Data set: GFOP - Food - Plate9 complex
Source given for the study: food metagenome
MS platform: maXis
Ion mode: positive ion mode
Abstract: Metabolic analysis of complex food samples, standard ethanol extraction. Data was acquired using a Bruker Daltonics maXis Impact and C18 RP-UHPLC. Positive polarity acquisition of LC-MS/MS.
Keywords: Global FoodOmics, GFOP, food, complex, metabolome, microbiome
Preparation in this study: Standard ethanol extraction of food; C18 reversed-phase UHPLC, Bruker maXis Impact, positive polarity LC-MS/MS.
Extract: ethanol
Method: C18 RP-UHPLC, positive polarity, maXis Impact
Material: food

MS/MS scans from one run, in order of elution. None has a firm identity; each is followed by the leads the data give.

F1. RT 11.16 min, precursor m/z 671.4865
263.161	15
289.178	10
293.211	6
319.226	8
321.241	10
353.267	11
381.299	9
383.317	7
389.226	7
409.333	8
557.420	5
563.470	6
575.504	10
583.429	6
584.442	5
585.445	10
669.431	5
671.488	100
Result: Best ion formula, uncertain: C39H68NaO7+. Confidence 0.66.
Chance of each structure for C39H68O7 [M+Na]+: Uvaricin, CCCCCCCCCCC(OC(C)=O)C1CCC(C2CCC(C(O)CCCCCCCCCCCCC3=CC(C)OC3=O)O2)O1: 11%; CCCCCCCCCCCCC(OC(C)=O)C1CCC(C(CCCCCCCCCCCCC2=CC(C)OC2=O)OC(C)=O)O1: 4%; something else: 85%
Peak assignments: 289.178 C16H26NaO3+; 293.211 C18H29O3+; 319.226 C18H32NaO3+; 321.241 C18H34NaO3+; 353.267 C19H38NaO4+; 381.299 C21H42NaO4+; 383.317 C23H43O4+; 409.333 C25H45O4+; 563.470 C35H63O5+; 584.442 C35H61NaO5+•; 671.488 precursor

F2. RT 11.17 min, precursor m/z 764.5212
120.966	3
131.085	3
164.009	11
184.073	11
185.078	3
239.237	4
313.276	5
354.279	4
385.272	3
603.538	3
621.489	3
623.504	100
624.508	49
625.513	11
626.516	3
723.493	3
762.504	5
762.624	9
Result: Ion formula C43H75NO8P+; adduct and structure open.

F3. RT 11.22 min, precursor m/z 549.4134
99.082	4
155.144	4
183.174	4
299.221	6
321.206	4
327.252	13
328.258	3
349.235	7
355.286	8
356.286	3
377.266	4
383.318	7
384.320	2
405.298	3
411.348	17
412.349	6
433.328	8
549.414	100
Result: Best ion formula, uncertain: C31H58NaO6+.
Peak assignments: 99.082 C6H11O+; 155.144 C10H19O+; 183.174 C12H23O+; 299.221 C17H31O4+; 321.206 C17H30NaO4+; 327.252 C17H36NaO4+; 349.235 C19H34NaO4+; 355.286 C21H39O4+; 377.266 C21H38NaO4+; 405.298 C23H42NaO4+; 411.348 C25H47O4+; 433.328 C25H46NaO4+; 549.414 precursor

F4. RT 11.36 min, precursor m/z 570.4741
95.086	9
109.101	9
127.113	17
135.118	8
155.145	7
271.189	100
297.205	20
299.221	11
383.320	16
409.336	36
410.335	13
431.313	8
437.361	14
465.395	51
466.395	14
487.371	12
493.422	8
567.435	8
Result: Ion formula C33H64NO6+; adduct and structure open. This scan alone may not settle the call.

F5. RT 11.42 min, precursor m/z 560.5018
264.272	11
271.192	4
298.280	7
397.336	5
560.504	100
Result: Ion formula C34H67NNaO3+; adduct and structure open. This ion alone may not settle the call.

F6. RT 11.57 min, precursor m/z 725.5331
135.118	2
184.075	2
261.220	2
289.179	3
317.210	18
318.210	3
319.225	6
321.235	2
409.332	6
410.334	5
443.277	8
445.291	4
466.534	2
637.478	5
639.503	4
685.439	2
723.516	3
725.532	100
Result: Best ion formula, uncertain: C43H74NaO7+. Confidence 0.73.
Peak assignments: 261.220 C16H30NaO+; 289.179 C16H26NaO3+; 317.210 C18H30NaO3+; 319.225 C18H32NaO3+; 409.332 C25H45O4+; 443.277 C25H40NaO5+; 725.532 precursor

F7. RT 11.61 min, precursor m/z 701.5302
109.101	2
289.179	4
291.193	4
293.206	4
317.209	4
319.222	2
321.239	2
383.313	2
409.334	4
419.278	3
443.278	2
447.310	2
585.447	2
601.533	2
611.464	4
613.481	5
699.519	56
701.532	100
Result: Best ion formula, uncertain: C41H74NaO7+. This scan alone may not settle the call.

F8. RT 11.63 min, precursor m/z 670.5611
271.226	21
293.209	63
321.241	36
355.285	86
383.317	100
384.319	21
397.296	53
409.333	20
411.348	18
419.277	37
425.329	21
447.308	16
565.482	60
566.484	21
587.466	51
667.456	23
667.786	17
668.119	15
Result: Best ion formula, uncertain: C39H76NO7+.
Peak assignments: 355.285 C21H39O4+; 383.317 C23H43O4+; 397.296 C23H41O5+; 409.333 C25H45O4+; 411.348 C25H47O4+; 425.329 C25H45O5+; 565.482 C35H65O5+

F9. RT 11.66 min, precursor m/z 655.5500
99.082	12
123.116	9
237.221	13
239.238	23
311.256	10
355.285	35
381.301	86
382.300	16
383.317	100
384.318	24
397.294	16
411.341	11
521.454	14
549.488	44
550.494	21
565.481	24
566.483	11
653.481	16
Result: Best ion formula, uncertain: C39H75O7+.
Peak assignments: 239.238 C16H31O+; 355.285 C21H39O4+; 381.301 C23H41O4+; 383.317 C23H43O4+; 549.488 C35H65O4+

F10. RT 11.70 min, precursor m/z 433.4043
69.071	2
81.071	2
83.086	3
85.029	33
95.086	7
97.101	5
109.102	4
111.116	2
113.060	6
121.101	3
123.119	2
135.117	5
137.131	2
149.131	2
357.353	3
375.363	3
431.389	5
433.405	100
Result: Ion C29H53O2+, likely [M+H]+ of C29H52O2; structure open. Confidence 0.80.
Chance of each structure for C29H52O2 [M+H]+: 6-methyl-2-tricos-14-enyl-2,3-dihydropyran-4-one, CCCCCCCCC=CCCCCCCCCCCCCCC1CC(=O)C=C(C)O1: 18%; something else: 82%
Peak assignments: 81.071 C6H9+; 83.086 C6H11+; 85.029 C4H5O2+; 95.086 C7H11+; 97.101 C7H13+; 109.102 C8H13+; 113.060 C6H9O2+; 121.101 C9H13+; 135.117 C10H15+; 357.353 C26H45+ (C3H8O2 lost); 375.363 C26H47O+ (C3H6O lost); 433.405 precursor

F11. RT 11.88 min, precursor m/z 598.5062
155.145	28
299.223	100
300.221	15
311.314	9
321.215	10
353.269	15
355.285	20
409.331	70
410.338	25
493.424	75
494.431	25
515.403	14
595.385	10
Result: Best ion formula, uncertain: C35H68NO6+.
Peak assignments: 299.223 C17H31O4+; 353.269 C21H37O4+; 355.285 C21H39O4+; 409.331 C25H45O4+

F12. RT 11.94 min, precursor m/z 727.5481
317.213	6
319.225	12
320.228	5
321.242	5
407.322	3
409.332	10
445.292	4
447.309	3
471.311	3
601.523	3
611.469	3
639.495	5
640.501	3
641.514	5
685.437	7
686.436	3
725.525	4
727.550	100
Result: Best ion formula, uncertain: C43H76NaO7+.
Peak assignments: 317.213 C20H29O3+; 319.225 C18H32NaO3+; 321.242 C20H33O3+; 409.332 C25H45O4+; 445.292 C25H42NaO5+; 447.309 C25H44NaO5+; 471.311 C27H44NaO5+; 727.550 precursor

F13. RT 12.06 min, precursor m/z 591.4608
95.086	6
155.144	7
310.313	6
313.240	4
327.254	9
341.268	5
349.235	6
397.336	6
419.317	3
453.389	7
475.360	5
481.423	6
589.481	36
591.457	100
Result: Low-mass fragments fit 155.144 C10H19O+, 95.086 C7H11+.

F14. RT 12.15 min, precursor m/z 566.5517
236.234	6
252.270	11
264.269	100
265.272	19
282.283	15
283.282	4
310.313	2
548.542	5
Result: A weak lead: Cer 36:1;O2, C36H71NO3, [M+H]+. Confidence 0.67.
Peak assignments: 252.270 C17H34N+; 264.269 C18H34N+; 548.542 C36H70NO2+ (H2O lost)

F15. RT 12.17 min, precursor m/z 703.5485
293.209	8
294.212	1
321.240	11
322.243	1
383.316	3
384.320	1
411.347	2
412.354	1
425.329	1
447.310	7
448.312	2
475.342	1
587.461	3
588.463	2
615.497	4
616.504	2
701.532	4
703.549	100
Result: Best ion formula, uncertain: C41H76NaO7+.
Peak assignments: 293.209 C16H30NaO3+; 321.240 C18H34NaO3+; 447.310 C25H44NaO5+; 475.342 C27H48NaO5+; 615.497 C37H68NaO5+ (C4H8O2 lost); 703.549 precursor

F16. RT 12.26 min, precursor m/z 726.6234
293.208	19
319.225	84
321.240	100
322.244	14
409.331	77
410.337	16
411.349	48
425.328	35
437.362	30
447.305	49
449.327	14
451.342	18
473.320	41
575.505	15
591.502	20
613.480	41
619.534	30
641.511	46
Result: No confident match or formula.

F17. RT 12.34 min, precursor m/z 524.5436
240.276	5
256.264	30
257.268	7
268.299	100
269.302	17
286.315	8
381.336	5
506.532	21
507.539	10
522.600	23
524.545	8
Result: Ion C34H70NO2+, likely [M+H]+ of C34H69NO2; structure open.

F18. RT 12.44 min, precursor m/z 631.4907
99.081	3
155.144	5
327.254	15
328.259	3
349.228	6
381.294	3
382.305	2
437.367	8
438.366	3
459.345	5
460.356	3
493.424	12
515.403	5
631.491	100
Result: Best ion formula, uncertain: C37H68NaO6+.
Peak assignments: 99.081 C6H11O+; 155.144 C10H19O+; 327.254 C19H35O4+; 459.345 C27H48NaO4+; 493.424 C29H58NaO4+; 631.491 precursor

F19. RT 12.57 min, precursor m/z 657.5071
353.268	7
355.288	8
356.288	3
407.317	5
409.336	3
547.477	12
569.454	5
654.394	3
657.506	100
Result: Ion formula C39H70NaO6+; adduct and structure open. This scan alone may not settle the call.

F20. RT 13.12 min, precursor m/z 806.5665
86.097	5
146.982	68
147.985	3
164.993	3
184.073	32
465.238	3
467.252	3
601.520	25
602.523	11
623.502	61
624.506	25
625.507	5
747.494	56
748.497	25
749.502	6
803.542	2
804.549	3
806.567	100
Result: Best ion formula, uncertain: C44H82NNaO8P+. Class: Glycerophospholipids. Confidence 0.74.
Peak assignments: 86.097 C5H12N+; 146.982 C2H5NaO4P+; 164.993 C2H7NaO5P+; 465.238 C23H39NaO6P+; 747.494 C41H73NaO8P+ (C3H9N lost); 806.567 precursor

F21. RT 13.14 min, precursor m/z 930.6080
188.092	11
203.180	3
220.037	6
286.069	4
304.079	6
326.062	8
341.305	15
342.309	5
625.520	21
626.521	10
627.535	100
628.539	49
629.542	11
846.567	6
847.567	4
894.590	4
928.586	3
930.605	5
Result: Ion C49H89NO13P+, likely [M+H]+ of C49H88NO13P; structure open. Class: Glycerophospholipids. Confidence 0.88.
Chance of each structure for C49H88NO13P [M+H]+: CCCCCC=CCC=CCC=CCC=CCCCC(=O)OC(COC(=O)CCCCCCCCCCCCCCCCC)COP(=O)(O)OCCNCC1(O)OCC(O)C(O)C1O: 30%; something else: 70%
Peak assignments: 188.092 C8H14NO4+; 220.037 C7H11NO5P+; 286.069 C8H17NO8P+; 304.079 C8H19NO9P+; 341.305 C21H41O3+; 627.535 C41H71O4+; 846.567 C48H81NO9P+ (CH8O4 lost); 930.605 precursor
